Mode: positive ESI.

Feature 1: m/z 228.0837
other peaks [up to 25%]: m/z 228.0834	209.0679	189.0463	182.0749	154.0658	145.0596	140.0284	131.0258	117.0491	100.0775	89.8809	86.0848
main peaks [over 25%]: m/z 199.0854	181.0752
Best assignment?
By mass alone: 154.0658 C11H8N+. No confident formula. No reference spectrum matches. Eluted at 154 s.

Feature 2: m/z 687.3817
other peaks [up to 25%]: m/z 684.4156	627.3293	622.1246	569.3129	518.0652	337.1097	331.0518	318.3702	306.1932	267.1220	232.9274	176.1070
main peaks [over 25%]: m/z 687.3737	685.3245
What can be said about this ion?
Ion formula probably C29H60NaO16+. Another ion of the same compound would help confirm this. Eluted at 185 s.

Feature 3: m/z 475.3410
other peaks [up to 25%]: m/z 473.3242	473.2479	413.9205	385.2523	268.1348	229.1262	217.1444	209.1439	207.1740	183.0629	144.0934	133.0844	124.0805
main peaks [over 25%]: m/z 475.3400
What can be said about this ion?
Ion formula probably C29H47O5+. A better scan would help confirm this. Eluted at 245 s.

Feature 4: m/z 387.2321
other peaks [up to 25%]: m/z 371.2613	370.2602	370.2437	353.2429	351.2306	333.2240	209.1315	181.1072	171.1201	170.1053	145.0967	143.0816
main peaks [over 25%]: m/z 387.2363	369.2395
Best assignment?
Losses from the precursor: H2S to 353.2429. By mass alone: 145.0967 C6H13N2O2+. No confident formula. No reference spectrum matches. Eluted at 255 s.

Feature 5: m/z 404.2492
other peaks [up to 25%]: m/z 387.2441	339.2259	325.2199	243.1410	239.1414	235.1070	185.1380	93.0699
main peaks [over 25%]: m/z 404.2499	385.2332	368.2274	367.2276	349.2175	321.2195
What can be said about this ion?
Losses from the precursor: 2 H2O to 368.2274. By mass alone: 93.0699 C7H9+. No confident formula. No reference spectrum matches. Eluted at 266 s.

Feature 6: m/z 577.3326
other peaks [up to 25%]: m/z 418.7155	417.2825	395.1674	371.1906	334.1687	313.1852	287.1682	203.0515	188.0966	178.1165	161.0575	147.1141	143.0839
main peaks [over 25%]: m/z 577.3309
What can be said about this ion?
Ion formula probably C30H50NaO9+. Another ion of the same compound would help confirm this. Eluted at 273 s.

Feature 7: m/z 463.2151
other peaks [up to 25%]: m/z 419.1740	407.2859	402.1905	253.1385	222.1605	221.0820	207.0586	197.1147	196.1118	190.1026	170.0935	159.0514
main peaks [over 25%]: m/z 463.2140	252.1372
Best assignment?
Tentatively desmethyl loperamide, CNC(=O)C(CCN1CCC(O)(c2ccc(Cl)cc2)CC1)(c1ccccc1)c1ccccc1 (C28H31ClN2O2, [M+H]+). Eluted at 280 s.
Chance of each structure for C28H31ClN2O2 [M+H]+: 0.58 desmethyl loperamide, CNC(=O)C(CCN1CCC(O)(c2ccc(Cl)cc2)CC1)(c1ccccc1)c1ccccc1; 0.42 none of these
Assigned peaks: 463.2140 C28H32ClN2O2+ (precursor); 419.1740 C27H28ClO2+ (CH4N2 lost); 252.1372 C17H18NO+; 221.0820 C15H11NO+•; 196.1118 C14H14N+

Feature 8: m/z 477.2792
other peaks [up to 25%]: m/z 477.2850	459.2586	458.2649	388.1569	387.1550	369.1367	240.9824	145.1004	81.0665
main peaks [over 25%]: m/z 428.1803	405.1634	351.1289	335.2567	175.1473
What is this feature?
By mass alone: 145.1004 C11H13+. No confident formula. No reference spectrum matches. Eluted at 324 s.

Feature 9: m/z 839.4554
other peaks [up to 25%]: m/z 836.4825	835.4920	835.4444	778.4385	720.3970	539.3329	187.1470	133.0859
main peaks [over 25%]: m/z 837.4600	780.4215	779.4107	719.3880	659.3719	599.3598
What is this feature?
By mass alone: 133.0859 C6H13O3+. No confident formula. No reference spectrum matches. Eluted at 404 s.

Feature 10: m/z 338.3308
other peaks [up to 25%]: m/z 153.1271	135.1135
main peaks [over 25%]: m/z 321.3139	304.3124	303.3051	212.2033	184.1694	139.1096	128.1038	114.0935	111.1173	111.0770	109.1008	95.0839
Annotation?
By mass alone: 111.1173 C8H15+, 109.1008 C8H13+. No confident formula. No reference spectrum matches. Eluted at 541 s.

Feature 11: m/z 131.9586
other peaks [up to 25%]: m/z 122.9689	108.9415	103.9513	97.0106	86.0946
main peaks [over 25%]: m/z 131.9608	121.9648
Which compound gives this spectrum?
Reads as inorganic or metal-containing ion. A better scan would help confirm this. Eluted at 553 s.

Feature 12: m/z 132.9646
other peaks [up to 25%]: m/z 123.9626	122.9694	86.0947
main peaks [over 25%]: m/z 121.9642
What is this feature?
Reads as inorganic or metal-containing ion. Eluted at 629 s.

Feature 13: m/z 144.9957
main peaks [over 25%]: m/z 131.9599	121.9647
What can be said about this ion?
Reads as inorganic or metal-containing ion. Eluted at 630 s.

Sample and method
Organism or sample type: Homo sapiens
Acquired on: maXis impact HD
Material: stool (fecal swab)
Extract: 90% ethanol-water
Method: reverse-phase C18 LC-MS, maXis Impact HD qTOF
Study: American Gut Phase 1 - Metabolomics
Tags: human, stool, fecal, metabolome
MassIVE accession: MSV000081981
